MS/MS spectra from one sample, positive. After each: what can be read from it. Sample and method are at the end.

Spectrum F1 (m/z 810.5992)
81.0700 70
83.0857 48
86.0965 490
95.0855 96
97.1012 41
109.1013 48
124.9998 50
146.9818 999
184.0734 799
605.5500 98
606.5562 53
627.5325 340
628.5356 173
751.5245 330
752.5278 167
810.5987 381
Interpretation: Best ion formula, uncertain: C46H85NO8P+. Class: Glycerophospholipids. This scan alone may not settle the call. Confidence 0.90. Eluted at 8.7 min.
Fragment ions: 810.5987 C46H85NO8P+ (precursor) | 752.5278 C42H75NO8P+ (loss of C4H10) | 751.5245 C43H76O8P+ (loss of C3H9N) | 627.5325 C41H71O4+ | 606.5562 C35H77NO4P+ | 605.5500 C39H73O4+ | 184.0734 C5H15NO4P+ | 124.9998 C2H6O4P+ | 109.1013 C8H13+ | 97.1012 C7H13+ | 95.0855 C7H11+ | 86.0965 C5H12N+ | 83.0857 C6H11+ | 81.0700 C6H9+

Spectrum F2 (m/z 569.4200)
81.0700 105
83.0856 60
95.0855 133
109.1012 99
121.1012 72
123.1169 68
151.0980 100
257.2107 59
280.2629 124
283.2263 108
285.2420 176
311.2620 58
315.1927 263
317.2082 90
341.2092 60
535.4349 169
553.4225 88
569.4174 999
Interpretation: Losses from the precursor: H2S to 535.4349. Low-mass fragments fit 109.1012 C8H13+, 95.0855 C7H11+, 83.0856 C6H11+, 81.0700 C6H9+. Formula: undetermined. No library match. Eluted at 8.7 min.

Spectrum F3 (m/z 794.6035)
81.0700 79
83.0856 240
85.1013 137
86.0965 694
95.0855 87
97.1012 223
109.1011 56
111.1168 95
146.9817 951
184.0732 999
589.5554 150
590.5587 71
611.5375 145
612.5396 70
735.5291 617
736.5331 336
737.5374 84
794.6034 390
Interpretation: Best ion formula, uncertain: C44H86NNaO7P+. Class: Glycerophospholipids. This scan alone may not settle the call. Confidence 0.89. Eluted at 8.7 min.
Fragment ions: 794.6034 C44H86NNaO7P+ (precursor) | 735.5291 C41H77NaO7P+ (loss of C3H9N) | 146.9817 C2H5NaO4P+ | 111.1168 C8H15+ | 109.1011 C8H13+ | 97.1012 C7H13+ | 95.0855 C7H11+ | 86.0965 C5H12N+ | 85.1013 C6H13+ | 83.0856 C6H11+ | 81.0700 C6H9+

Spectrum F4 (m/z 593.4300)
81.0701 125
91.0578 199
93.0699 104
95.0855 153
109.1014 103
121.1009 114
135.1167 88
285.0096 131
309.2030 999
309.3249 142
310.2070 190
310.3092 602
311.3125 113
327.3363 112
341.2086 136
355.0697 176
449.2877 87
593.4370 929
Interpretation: Low-mass fragments fit 135.1167 C10H15+, 109.1014 C8H13+, 95.0855 C7H11+, 93.0699 C7H9+, 81.0701 C6H9+. Formula candidates: C30H62N2O7P+ (85% of fragment height). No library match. Eluted at 8.8 min.

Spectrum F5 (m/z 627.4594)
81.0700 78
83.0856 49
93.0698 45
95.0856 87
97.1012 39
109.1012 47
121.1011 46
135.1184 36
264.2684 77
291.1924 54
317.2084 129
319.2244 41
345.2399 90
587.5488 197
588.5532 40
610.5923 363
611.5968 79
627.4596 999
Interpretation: Low-mass fragments fit 109.1012 C8H13+, 97.1012 C7H13+, 95.0856 C7H11+, 93.0698 C7H9+, 83.0856 C6H11+, 81.0700 C6H9+. Formula: undetermined. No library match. Eluted at 8.8 min.

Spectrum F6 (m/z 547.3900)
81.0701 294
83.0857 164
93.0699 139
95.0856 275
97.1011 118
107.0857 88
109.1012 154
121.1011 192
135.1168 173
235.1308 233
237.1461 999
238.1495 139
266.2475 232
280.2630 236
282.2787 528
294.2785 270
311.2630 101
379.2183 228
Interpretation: Low-mass fragments fit 135.1168 C10H15+, 109.1012 C8H13+, 107.0857 C8H11+, 97.1011 C7H13+, 95.0856 C7H11+, 93.0699 C7H9+, 83.0857 C6H11+, 81.0701 C6H9+. Formula: undetermined. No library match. Eluted at 8.8 min.

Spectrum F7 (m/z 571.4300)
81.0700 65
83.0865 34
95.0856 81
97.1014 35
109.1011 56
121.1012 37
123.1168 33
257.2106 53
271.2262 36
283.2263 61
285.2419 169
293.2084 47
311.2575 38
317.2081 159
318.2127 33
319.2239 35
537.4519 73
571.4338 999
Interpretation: Low-mass fragments fit 109.1011 C8H13+, 97.1014 C7H13+, 95.0856 C7H11+, 83.0865 C6H11+, 81.0700 C6H9+. Formula candidates: C31H59N2O7+ (87% of fragment height). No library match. Eluted at 8.8 min.

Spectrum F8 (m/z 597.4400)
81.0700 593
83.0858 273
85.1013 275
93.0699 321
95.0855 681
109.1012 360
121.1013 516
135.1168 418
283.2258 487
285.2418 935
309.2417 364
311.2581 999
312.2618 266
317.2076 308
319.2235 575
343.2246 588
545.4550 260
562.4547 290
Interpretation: Low-mass fragments fit 135.1168 C10H15+, 109.1012 C8H13+, 95.0855 C7H11+, 93.0699 C7H9+, 85.1013 C6H13+, 83.0858 C6H11+, 81.0700 C6H9+. Formula: undetermined. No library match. Eluted at 8.8 min.

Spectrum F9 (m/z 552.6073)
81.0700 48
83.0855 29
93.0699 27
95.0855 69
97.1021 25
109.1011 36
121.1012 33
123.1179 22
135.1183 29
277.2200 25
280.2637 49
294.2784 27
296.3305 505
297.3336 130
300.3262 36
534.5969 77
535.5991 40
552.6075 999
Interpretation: Best ion formula, uncertain: C37H78NO+. Confidence 0.70. Eluted at 8.9 min.
Fragment ions: 552.6075 C37H78NO+ (precursor) | 534.5969 C37H76N+ (loss of H2O) | 300.3262 C19H42NO+ | 296.3305 C20H42N+ | 109.1011 C8H13+ | 97.1021 C7H13+ | 95.0855 C7H11+ | 83.0855 C6H11+ | 81.0700 C6H9+

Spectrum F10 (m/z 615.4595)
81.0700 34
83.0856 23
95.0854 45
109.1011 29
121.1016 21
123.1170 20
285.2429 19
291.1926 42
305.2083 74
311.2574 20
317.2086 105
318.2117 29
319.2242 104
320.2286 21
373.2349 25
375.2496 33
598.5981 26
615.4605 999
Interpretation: Best ion formula, uncertain: C36H64NaO6+. Confidence 0.56. Eluted at 8.9 min.
Fragment ions: 615.4605 C36H64NaO6+ (precursor) | 375.2496 C21H36NaO4+ | 373.2349 C21H34NaO4+ | 319.2242 C18H32NaO3+ | 317.2086 C18H30NaO3+ | 305.2083 C17H30NaO3+ | 291.1926 C16H28NaO3+ | 285.2429 C17H33O3+ | 109.1011 C8H13+ | 95.0854 C7H11+ | 83.0856 C6H11+ | 81.0700 C6H9+

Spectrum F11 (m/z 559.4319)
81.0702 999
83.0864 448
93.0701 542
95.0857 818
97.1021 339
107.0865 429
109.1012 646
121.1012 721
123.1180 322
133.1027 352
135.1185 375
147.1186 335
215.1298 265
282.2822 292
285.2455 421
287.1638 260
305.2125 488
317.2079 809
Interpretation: Ion C33H60NaO5+, likely [M+Na]+ of C33H60O5; structure open. Class: Glycerolipids. Confidence 0.84. Eluted at 8.9 min.
Fragment ions: 317.2079 C18H30NaO3+ | 305.2125 C19H29O3+ | 109.1012 C8H13+ | 107.0865 C8H11+ | 97.1021 C7H13+ | 95.0857 C7H11+ | 93.0701 C7H9+ | 83.0864 C6H11+ | 81.0702 C6H9+

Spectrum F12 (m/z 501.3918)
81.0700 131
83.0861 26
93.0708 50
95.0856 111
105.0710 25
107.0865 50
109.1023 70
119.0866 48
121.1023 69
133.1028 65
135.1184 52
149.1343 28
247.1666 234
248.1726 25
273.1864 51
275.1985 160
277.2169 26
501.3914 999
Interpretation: Low-mass fragments fit 119.0866 C9H11+, 109.1023 C8H13+, 107.0865 C8H11+, 105.0710 C8H9+, 95.0856 C7H11+, 93.0708 C7H9+, 83.0861 C6H11+, 81.0700 C6H9+. Formula: undetermined. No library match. Eluted at 9.0 min.

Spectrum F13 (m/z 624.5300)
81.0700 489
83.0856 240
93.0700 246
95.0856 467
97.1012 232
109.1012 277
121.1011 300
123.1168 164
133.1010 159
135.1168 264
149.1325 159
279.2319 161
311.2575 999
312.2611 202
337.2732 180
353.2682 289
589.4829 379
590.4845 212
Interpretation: Low-mass fragments fit 149.1325 C11H17+, 135.1168 C10H15+, 133.1010 C10H13+, 109.1012 C8H13+, 97.1012 C7H13+, 95.0856 C7H11+, 93.0700 C7H9+, 83.0856 C6H11+, 81.0700 C6H9+. Formula: undetermined. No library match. Eluted at 9.0 min.

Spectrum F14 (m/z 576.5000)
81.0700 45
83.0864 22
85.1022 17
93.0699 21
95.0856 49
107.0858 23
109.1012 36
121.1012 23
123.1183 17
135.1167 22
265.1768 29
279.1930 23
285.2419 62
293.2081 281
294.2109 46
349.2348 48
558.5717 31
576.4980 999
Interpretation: Best ion formula, uncertain: C36H66NO4+. Eluted at 9.0 min.

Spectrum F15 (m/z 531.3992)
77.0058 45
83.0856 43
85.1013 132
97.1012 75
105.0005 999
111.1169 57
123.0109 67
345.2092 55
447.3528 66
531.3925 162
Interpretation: Low-mass fragments fit 111.1169 C8H15+, 97.1012 C7H13+, 85.1013 C6H13+. Formula: undetermined. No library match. Eluted at 9.0 min.

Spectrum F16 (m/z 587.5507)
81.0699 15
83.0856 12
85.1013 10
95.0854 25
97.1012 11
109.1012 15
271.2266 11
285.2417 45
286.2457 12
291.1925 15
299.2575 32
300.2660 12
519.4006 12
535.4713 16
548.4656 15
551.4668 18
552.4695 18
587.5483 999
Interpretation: Tentatively N-[2-(hexadecanoylamino)ethyl]octadecanamide, CCCCCCCCCCCCCCCCCC(=O)NCCNC(=O)CCCCCCCCCCCCCCC or a related isomer (C36H72N2O2, [M+Na]+). This ion alone may not settle the call. Confidence 0.69. Eluted at 9.1 min.
Fragment ions: 587.5483 C36H72N2NaO2+ (precursor) | 300.2660 C19H35NNa+ | 109.1012 C8H13+ | 97.1012 C7H13+ | 95.0854 C7H11+ | 85.1013 C6H13+ | 83.0856 C6H11+ | 81.0699 C6H9+

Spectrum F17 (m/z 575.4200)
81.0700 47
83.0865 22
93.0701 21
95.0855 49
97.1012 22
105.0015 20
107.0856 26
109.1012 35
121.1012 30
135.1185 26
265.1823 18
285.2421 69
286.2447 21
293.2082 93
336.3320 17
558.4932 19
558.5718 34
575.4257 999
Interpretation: Low-mass fragments fit 109.1012 C8H13+, 107.0856 C8H11+, 97.1012 C7H13+, 95.0855 C7H11+, 93.0701 C7H9+, 83.0865 C6H11+, 81.0700 C6H9+. Formula: undetermined. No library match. Eluted at 9.1 min.

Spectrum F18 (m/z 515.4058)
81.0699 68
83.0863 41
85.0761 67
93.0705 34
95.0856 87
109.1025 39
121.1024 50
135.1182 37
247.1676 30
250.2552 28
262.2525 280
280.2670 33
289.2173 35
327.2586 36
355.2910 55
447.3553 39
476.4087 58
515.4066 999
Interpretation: Low-mass fragments fit 95.0856 C7H11+, 93.0705 C7H9+, 85.0761 C4H9N2+, 83.0863 C6H11+, 81.0699 C6H9+. Formula: undetermined. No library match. Eluted at 9.1 min.

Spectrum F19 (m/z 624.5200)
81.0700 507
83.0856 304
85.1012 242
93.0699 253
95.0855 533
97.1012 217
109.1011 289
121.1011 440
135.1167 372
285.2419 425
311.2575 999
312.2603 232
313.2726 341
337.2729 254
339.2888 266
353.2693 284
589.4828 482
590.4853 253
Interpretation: Best ion formula, uncertain: C37H70NO6+. Eluted at 9.1 min.
Fragment ions: 589.4828 C37H65O5+ (loss of H2O + NH3) | 353.2693 C21H37O4+ | 339.2888 C21H39O3+ | 337.2729 C21H37O3+ | 313.2726 C19H37O3+ | 311.2575 C19H35O3+ | 285.2419 C17H33O3+ | 135.1167 C10H15+ | 109.1011 C8H13+ | 97.1012 C7H13+ | 95.0855 C7H11+ | 93.0699 C7H9+ | 85.1012 C6H13+ | 83.0856 C6H11+ | 81.0700 C6H9+

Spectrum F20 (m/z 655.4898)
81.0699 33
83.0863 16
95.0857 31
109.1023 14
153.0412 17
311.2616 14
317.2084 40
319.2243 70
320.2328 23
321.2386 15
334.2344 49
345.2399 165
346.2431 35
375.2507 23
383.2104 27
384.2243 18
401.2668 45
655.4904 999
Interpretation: Best ion formula, uncertain: C39H68NaO6+. This spectrum alone may not be enough to confirm it. Confidence 0.61. Eluted at 9.1 min.
Fragment ions: 655.4904 C39H68NaO6+ (precursor) | 345.2399 C20H34NaO3+ | 321.2386 C18H34NaO3+ | 319.2243 C18H32NaO3+ | 317.2084 C18H30NaO3+ | 95.0857 C7H11+ | 83.0863 C6H11+ | 81.0699 C6H9+

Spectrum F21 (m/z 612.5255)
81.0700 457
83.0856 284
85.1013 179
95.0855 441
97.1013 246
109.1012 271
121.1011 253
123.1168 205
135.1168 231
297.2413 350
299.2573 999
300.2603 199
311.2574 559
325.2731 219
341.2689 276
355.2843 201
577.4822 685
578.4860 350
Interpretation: Best ion formula, uncertain: C36H70NO6+. Eluted at 9.1 min.
Fragment ions: 577.4822 C36H65O5+ (loss of H2O + NH3) | 355.2843 C21H39O4+ | 341.2689 C20H37O4+ | 325.2731 C20H37O3+ | 311.2574 C19H35O3+ | 299.2573 C18H35O3+ | 297.2413 C18H33O3+ | 135.1168 C10H15+ | 109.1012 C8H13+ | 97.1013 C7H13+ | 95.0855 C7H11+ | 85.1013 C6H13+ | 83.0856 C6H11+ | 81.0700 C6H9+

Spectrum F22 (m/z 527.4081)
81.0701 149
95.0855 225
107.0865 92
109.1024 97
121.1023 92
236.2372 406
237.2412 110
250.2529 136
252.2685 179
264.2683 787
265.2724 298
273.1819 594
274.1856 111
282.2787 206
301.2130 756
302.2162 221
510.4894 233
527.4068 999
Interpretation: Ion C32H56NaO4+, likely [M+Na]+ of C32H56O4; structure open. Eluted at 9.1 min.

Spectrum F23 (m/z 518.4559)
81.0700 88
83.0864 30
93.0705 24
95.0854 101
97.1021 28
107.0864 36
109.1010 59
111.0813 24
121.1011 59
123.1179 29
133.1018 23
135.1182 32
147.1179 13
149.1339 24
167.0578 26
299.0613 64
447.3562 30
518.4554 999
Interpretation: Best ion formula, uncertain: C31H61NNaO3+. This ion alone may not settle the call. Confidence 0.54. Eluted at 9.1 min.
Fragment ions: 518.4554 C31H61NNaO3+ (precursor) | 147.1179 C11H15+ | 133.1018 C10H13+ | 111.0813 C7H11O+ | 109.1010 C8H13+ | 107.0864 C8H11+ | 97.1021 C7H13+ | 95.0854 C7H11+ | 93.0705 C7H9+ | 83.0864 C6H11+ | 81.0700 C6H9+

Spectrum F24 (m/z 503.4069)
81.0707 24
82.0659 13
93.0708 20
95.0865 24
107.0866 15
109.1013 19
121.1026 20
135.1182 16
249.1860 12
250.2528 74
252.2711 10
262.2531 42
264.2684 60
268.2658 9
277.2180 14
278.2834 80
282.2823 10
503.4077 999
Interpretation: Best ion formula, uncertain: C30H56NaO4+. This ion alone may not settle the call. Eluted at 9.1 min.

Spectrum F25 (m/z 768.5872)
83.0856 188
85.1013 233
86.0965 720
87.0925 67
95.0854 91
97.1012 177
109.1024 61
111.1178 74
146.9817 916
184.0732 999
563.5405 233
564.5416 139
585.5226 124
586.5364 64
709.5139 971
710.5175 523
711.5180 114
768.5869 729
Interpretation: Best ion formula, uncertain: C42H84NNaO7P+. Class: Glycerophospholipids. Confidence 0.85. Eluted at 9.1 min.
Fragment ions: 768.5869 C42H84NNaO7P+ (precursor) | 709.5139 C39H75NaO7P+ (loss of C3H9N) | 146.9817 C2H5NaO4P+ | 111.1178 C8H15+ | 97.1012 C7H13+ | 95.0854 C7H11+ | 86.0965 C5H12N+ | 85.1013 C6H13+ | 83.0856 C6H11+

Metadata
Listed for the study as a whole: Homo sapiens, Propionibacterium acnes
Instrument: Q Exactive
Preparation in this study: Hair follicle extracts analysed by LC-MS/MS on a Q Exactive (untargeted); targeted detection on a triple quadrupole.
Project: hair follicles propimycin detection
Tags: skin, hair follicles, antibiotics, propimycin, cyclic peptide
MassIVE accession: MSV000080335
